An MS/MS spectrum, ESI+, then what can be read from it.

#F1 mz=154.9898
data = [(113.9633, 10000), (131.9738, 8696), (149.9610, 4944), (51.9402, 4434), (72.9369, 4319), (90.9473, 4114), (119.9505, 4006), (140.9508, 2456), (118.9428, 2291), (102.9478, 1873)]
Likely inorganic or metal-containing ion. Retention 907 s.

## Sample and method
Source given for the study: environmental samples
Material: algae extract 5% in marine DOM
Extract: PPL solid-phase extraction
Method: laboratory 16
Study: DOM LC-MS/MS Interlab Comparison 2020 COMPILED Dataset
